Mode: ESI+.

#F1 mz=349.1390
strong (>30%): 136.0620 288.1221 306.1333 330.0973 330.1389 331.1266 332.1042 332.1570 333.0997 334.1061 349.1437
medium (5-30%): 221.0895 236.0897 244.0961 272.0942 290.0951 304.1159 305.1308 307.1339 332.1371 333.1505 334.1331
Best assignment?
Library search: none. No formula scored well. Precursor loses HNCO to 306.1333. Low-mass fragments fit 136.0620 C5H6N5+. Often a marker: 136.0620 (protonated adenine); isomers are possible. It comes off at 2.4 min.

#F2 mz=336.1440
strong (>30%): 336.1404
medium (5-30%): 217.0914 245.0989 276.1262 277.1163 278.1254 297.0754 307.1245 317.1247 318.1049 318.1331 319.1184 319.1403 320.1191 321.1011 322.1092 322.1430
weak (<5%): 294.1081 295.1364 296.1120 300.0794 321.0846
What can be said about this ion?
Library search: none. No formula scored well. Precursor loses NH3 to 319.1184, H2O to 318.1331. It comes off at 2.5 min.

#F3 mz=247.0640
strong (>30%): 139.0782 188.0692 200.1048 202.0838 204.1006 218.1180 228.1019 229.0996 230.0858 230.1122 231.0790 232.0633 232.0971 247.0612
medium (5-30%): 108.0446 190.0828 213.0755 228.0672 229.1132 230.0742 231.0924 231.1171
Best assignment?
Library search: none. No formula scored well. Precursor loses H2S to 213.0755. Low-mass fragments fit 108.0446 C6H6NO+. It comes off at 2.5 min.

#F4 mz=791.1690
strong (>30%): 145.0285 [C9H5O2+] 177.0542 [C10H9O3+] 317.0098 405.0246 423.0357 [C21H11O10+] 425.0340 [C17H13O13+]
medium (5-30%): 178.0591 292.0053 318.9882 333.0914 [C24H13O2+] 351.1064 376.0247 378.0419 398.0405 404.0127 422.0283 424.0217 424.0434 [C21H12O10+•] 442.0385 [C17H14O14+•] 509.0834 581.0717 599.0871 [C24H23O18+]
What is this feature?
Tentative composition C35H35O21+. It comes off at 2.6 min.

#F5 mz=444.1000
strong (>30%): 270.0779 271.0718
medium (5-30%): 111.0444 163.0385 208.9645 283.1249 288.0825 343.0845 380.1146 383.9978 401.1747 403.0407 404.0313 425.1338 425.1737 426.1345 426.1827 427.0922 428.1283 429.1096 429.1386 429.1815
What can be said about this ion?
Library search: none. Candidate ion formulas, none certain: C18H23ClN3O6S+ (score 0.09, explains 45%). Low-mass fragments fit 111.0444 C6H7O2+. It comes off at 2.4 min.

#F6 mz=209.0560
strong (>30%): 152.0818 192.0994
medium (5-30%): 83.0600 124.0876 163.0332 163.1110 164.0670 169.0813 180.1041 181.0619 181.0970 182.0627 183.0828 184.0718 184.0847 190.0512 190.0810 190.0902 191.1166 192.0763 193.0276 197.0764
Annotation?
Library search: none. No formula scored well. Low-mass fragments fit 83.0600 C4H7N2+. It comes off at 2.5 min.

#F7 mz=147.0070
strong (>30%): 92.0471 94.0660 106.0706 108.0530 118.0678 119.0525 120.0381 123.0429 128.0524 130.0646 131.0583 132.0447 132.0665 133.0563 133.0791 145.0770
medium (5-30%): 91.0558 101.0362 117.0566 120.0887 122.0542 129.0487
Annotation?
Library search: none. No formula scored well. It comes off at 2.4 min.

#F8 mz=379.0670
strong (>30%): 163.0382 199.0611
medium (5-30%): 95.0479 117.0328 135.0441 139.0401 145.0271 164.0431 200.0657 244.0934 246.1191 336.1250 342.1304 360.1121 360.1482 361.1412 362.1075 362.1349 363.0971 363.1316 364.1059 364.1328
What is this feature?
Tentative composition C17H15O10+. It comes off at 2.5 min.

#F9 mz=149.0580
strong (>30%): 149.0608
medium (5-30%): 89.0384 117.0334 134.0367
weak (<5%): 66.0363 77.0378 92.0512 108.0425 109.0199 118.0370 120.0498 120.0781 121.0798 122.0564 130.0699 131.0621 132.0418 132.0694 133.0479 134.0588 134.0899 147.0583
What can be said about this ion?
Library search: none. No formula scored well. Low-mass fragments fit 89.0384 C7H5+. It comes off at 2.6 min.

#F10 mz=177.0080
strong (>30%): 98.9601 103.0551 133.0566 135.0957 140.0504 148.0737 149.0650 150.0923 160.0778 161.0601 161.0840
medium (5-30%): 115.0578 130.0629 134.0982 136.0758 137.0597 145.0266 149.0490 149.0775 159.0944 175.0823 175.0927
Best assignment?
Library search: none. No formula scored well. Precursor loses C6H6 to 98.9601. It comes off at 2.6 min.

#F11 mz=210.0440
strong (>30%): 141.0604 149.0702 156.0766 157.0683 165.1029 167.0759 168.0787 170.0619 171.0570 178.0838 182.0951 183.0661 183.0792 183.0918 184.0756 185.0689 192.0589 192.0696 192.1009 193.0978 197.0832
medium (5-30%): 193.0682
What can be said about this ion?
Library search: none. No formula scored well. It comes off at 2.4 min.

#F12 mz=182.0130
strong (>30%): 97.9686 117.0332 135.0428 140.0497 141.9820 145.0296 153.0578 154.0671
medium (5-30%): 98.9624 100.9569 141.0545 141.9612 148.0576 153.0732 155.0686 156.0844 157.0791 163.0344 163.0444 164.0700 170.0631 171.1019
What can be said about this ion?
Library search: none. No formula scored well. It comes off at 2.5 min.

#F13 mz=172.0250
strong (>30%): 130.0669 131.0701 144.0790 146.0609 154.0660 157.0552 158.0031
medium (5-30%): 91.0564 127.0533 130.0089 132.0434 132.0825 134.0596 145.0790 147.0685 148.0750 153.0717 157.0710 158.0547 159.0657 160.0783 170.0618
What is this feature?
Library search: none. No formula scored well. It comes off at 2.6 min.

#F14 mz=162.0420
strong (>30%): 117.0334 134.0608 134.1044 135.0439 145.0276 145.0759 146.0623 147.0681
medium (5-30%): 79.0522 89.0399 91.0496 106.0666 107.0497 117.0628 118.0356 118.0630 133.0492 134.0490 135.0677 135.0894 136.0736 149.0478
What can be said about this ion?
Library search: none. No formula scored well. It comes off at 2.4 min.

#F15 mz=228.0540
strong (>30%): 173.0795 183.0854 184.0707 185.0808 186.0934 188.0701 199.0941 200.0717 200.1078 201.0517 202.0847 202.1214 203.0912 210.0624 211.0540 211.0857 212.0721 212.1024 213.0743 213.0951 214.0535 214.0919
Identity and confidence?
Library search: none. No formula scored well. It comes off at 2.6 min.

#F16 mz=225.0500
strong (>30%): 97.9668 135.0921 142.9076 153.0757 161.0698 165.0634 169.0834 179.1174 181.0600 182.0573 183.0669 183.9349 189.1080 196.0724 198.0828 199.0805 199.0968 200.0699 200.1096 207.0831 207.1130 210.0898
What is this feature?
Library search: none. No formula scored well. Precursor loses CO2 to 181.0600. It comes off at 2.4 min.

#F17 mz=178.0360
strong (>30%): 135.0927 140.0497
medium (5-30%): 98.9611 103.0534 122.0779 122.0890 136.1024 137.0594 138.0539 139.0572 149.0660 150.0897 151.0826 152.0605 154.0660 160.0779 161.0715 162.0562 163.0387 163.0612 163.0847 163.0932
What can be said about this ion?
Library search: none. No formula scored well. It comes off at 2.7 min.

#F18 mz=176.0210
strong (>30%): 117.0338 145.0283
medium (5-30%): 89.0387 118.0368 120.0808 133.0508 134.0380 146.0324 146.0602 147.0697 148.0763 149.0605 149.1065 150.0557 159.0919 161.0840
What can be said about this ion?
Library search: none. No formula scored well. It comes off at 2.6 min.

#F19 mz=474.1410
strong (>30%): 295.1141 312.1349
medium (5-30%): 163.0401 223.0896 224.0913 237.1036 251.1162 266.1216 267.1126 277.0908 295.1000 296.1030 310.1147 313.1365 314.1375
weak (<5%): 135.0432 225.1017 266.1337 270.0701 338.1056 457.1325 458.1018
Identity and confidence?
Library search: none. No formula scored well. It comes off at 2.4 min.

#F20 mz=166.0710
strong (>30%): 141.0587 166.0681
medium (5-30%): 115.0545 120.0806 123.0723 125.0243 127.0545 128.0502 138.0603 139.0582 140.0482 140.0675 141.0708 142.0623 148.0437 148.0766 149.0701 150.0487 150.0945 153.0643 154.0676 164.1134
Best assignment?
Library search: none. No formula scored well. It comes off at 2.5 min.

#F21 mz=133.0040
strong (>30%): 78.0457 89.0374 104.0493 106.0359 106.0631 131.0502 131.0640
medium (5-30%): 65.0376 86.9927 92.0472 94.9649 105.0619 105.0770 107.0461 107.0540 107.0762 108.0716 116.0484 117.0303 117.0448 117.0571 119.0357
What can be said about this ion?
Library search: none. No formula scored well. It comes off at 2.6 min.

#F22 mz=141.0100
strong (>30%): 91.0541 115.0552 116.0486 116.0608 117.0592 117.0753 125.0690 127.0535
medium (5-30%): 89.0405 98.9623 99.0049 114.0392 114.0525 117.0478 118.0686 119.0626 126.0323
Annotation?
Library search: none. No formula scored well. Precursor loses C3H6 to 98.9623. It comes off at 2.7 min.

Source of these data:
Organism: Lecanicillium psalliotae
Mass spectrometer: Xevo TQ MS
Medium: coffee
Strain: H35
Title: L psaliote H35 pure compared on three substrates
Keywords: Hyperparasite fungi
Accession: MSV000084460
